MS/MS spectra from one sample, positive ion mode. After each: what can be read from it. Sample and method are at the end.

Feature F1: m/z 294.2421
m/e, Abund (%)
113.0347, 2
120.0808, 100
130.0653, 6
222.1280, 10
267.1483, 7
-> Ion formula probably C18H32NO2+. Another ion of the same compound would help confirm this. RT 3.8 min.
Peaks: 130.0653: C9H8N+; 120.0808: C8H10N+

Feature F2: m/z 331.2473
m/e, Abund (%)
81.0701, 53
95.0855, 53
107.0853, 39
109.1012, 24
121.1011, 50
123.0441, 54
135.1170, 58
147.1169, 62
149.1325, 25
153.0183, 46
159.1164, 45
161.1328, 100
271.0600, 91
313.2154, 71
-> Ion formula probably C18H35O5+. RT 3.6 min.
Peaks: 161.1328: C12H17+; 159.1164: C12H15+; 149.1325: C11H17+; 147.1169: C11H15+; 135.1170: C10H15+; 123.0441: C7H7O2+; 121.1011: C9H13+; 109.1012: C8H13+; 107.0853: C8H11+; 95.0855: C7H11+; 81.0701: C6H9+

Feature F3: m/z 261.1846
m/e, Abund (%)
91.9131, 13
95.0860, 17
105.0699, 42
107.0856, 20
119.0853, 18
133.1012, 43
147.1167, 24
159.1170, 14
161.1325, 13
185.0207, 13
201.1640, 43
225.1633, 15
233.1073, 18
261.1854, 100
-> Ion formula probably C17H25O2+. This scan alone may not settle the call. RT 4.1 min.
Peaks: 261.1854: C17H25O2+ (precursor); 225.1633: C17H21+; 201.1640: C15H21+; 161.1325: C12H17+; 159.1170: C12H15+; 147.1167: C11H15+; 133.1012: C10H13+; 119.0853: C9H11+; 107.0856: C8H11+; 105.0699: C8H9+; 95.0860: C7H11+

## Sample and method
Organism: Mus musculus
Instrument: Q Exactive
Study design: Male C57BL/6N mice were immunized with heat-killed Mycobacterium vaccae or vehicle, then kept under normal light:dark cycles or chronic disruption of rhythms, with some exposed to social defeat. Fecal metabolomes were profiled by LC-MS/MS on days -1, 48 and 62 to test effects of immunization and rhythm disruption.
Material: feces
Social defeat: SHC
Treatment: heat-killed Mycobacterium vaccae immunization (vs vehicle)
Strain: C57BL/6N
Setting: chronic disruption of rhythms
Method: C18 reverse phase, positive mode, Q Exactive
Latitude and longitude as deposited: 40.10 N, 107.25 W
Time: day 48
Study: ONR Primary - Stool
